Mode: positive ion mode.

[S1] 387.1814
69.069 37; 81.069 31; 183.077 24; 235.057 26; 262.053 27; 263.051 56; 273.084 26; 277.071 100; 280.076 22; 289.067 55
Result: Best ion formula, uncertain: C22H27O6+. Eluted at 26.6 min.
Fragment ions: 69.069 C5H9+ | 81.069 C6H9+ | 235.057 C12H11O5+ loss of C10H16O | 263.051 C13H11O6+ loss of C9H16 | 277.071 C14H13O6+ loss of C8H14 | 289.067 C15H13O6+ loss of C7H14

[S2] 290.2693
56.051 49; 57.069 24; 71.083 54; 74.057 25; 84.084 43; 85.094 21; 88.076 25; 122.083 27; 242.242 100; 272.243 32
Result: Composition C16H36NO3+; not identified further. A better scan would help confirm this. Some main peaks are unassigned, so the spectrum may be mixed. Eluted at 25.4 min.

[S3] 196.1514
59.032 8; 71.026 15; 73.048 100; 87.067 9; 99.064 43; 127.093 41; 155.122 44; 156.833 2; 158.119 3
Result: Likely siloxane background ion. Eluted at 25.9 min.

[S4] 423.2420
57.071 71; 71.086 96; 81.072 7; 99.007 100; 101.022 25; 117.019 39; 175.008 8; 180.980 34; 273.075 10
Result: Tentatively Docusate, CCCCC(CC)COC(=O)CC(C(=O)OCC(CC)CCCC)S(=O)(=O)O or a related isomer (C20H38O7S, [M+H]+). Likely class: Fatty Acyls. Eluted at 26.0 min.
Fragment ions: 57.071 C4H9+ | 71.086 C5H11+ | 99.007 C4H3O3+ | 101.022 C4H5O3+ | 117.019 C4H5O4+ | 180.980 C4H5O6S+
Candidates for C20H38O7S [M+H]+, with the chance of each: Docusate, CCCCC(CC)COC(=O)CC(C(=O)OCC(CC)CCCC)S(=O)(=O)O 0.43 | 1,4-dioctoxy-1,4-dioxobutane-2-sulfonic acid, CCCCCCCCOC(=O)CC(C(=O)OCCCCCCCC)S(=O)(=O)O 0.14 | 3,4-bis(2-ethylhexoxy)-1,4-dioxobutane-1-sulfonic acid, CCCCC(CC)COC(=O)C(CC(=O)S(=O)(=O)O)OCC(CC)CCCC 0.05 | 1,4-bis(6-methylheptoxy)-1,4-dioxobutane-2-sulfonic acid, CC(C)CCCCCOC(=O)CC(C(=O)OCCCCCC(C)C)S(=O)(=O)O 0.04 | 1,4-di(octan-2-yloxy)-1,4-dioxobutane-2-sulfonic acid, CCCCCCC(C)OC(=O)CC(C(=O)OC(C)CCCCCC)S(=O)(=O)O 0.04 | none of these 0.30

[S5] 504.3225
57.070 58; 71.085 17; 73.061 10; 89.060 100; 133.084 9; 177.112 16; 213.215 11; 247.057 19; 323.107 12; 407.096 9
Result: Tentatively C12-alkyl-5-ethoxy-sulfate, CCCCCCCCCCCCOCCOCCOCCOCCOCCOS(=O)(=O)O or a related isomer (C22H46O9S, [M+NH4]+). A better scan would help confirm this. Eluted at 26.0 min.
Fragment ions: 57.070 C4H9+ | 71.085 C5H11+ | 89.060 C4H9O2+ | 133.084 C6H13O3+ | 177.112 C8H17O4+
Candidates for C22H46O9S [M+NH4]+, with the chance of each: C12-alkyl-5-ethoxy-sulfate, CCCCCCCCCCCCOCCOCCOCCOCCOCCOS(=O)(=O)O 0.55 | none of these 0.45

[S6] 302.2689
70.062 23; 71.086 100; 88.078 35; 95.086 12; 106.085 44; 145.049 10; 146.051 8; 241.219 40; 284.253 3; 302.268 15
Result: Likely formula C17H35NO3 ([M+H]+, ion C17H36NO3+). A better scan would help confirm this. Eluted at 25.9 min.
Fragment ions: 71.086 C5H11+ | 95.086 C7H11+ | 106.085 C4H12NO2+ loss of C13H24O | 302.268 C17H36NO3+ precursor

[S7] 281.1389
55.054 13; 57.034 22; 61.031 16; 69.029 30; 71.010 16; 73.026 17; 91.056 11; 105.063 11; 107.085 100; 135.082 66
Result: Best ion formula, uncertain: C15H21O5+. A better scan would help confirm this. Eluted at 25.5 min.
Fragment ions: 55.054 C4H7+ | 57.034 C3H5O+ | 73.026 C3H5O2+ | 91.056 C7H7+ loss of C8H14O5 | 107.085 C8H11+ loss of C7H10O5

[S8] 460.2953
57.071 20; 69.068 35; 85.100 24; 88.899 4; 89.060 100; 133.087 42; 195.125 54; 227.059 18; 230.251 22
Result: Small ions: 89.060 C4H9O2+, 85.100 C6H13+, 69.068 C5H9+, 57.071 C4H9+. Possible markers: 89.060 (polyethylene glycol unit). Eluted at 25.9 min.

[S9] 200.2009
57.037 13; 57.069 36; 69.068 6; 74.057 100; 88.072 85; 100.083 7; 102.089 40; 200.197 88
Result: Composition C12H26NO+; not identified further. A better scan would help confirm this. Some main peaks are unassigned, so the spectrum may be mixed. Eluted at 26.4 min.

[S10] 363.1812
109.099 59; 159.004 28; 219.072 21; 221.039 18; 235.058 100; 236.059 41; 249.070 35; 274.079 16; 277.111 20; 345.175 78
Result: Best ion formula, uncertain: C20H27O6+. A better scan would help confirm this. Eluted at 26.3 min.

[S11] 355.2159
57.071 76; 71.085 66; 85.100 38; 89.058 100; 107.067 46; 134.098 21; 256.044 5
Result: [M+H]+ of C16H34O6S; probably 2-(2-dodecoxyethoxy)ethyl hydrogen sulfate, CCCCCCCCCCCCOCCOCCOS(=O)(=O)O or a near isomer. Likely class: Organic sulfuric acids and derivatives. Eluted at 25.8 min.
Fragment ions: 57.071 C4H9+ | 71.085 C5H11+ | 85.100 C6H13+ | 89.058 C4H9O2+
Candidates for C16H34O6S [M+H]+, with the chance of each: 2-(2-dodecoxyethoxy)ethyl hydrogen sulfate, CCCCCCCCCCCCOCCOCCOS(=O)(=O)O 0.70 | none of these 0.30

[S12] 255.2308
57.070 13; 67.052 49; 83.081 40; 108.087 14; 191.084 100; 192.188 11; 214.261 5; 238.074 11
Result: Best ion formula, uncertain: C16H31O2+. A better scan would help confirm this. Some main peaks are unassigned, so the spectrum may be mixed. Eluted at 26.6 min.

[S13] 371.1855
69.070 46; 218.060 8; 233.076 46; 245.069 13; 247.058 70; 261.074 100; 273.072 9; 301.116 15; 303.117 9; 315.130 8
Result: [M+H]+ of C22H26O5; probably Furaquinocin C, COC1=C(C)C(=O)c2c(cc(O)c3c2OC(C)C3(C)CCC=C(C)C)C1=O or a near isomer. Likely class: Naphthofurans. Eluted at 26.5 min.
Fragment ions: 69.070 C5H9+ | 247.058 C13H11O5+ loss of C9H16 | 261.074 C14H13O5+ loss of C8H14 | 273.072 C15H13O5+ loss of C7H14
Candidates for C22H26O5 [M+H]+, with the chance of each: Furaquinocin C, COC1=C(C)C(=O)c2c(cc(O)c3c2OC(C)C3(C)CCC=C(C)C)C1=O 0.34 | 6-linalyl-2-O,3-dimethylflaviolin, C=CC(C)(CCC=C(C)C)c1c(O)cc2c(c1O)C(=O)C(C)=C(OC)C2=O 0.10 | none of these 0.56

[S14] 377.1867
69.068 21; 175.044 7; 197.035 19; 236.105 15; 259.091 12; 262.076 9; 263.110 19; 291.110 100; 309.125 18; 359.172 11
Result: Best ion formula, uncertain: C23H25N2O3+. Eluted at 25.7 min.
Fragment ions: 69.068 C5H9+ | 236.105 C16H14NO+ loss of C7H11NO2 | 291.110 C18H15N2O2+ loss of C5H10O | 359.172 C23H23N2O2+ loss of H2O
Candidates for C23H24N2O3 [M+H]+, with the chance of each: Endophenazine F, CC(C)=CCc1cc(=O)cc2n(CC=C(C)C)c3cccc(C(=O)O)c3nc1-2 0.46 | none of these 0.54

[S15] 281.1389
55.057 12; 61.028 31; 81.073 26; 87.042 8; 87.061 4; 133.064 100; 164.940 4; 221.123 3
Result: Best ion formula, uncertain: C15H21O5+. Eluted at 26.3 min.
Fragment ions: 61.028 C2H5O2+ | 87.042 C4H7O2+ loss of C11H14O3 | 133.064 C9H9O+ loss of C6H12O4

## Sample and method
Source: Streptomyces sp.
MS platform: 6530A Q-TOF LC/MS
Preparation in this study: Bacterial extracts at 300 ng/uL, 2 uL injection, reverse phase C18 LC, positive electrospray ionization on an Agilent 6530A Q-TOF.
Latitude and longitude as deposited: 18.06 N, 89.48 W
Strain: KL118A
Study: Mexican Actinobacterial Isolates
Tags: Streptomyces, Nocardia, Natural products
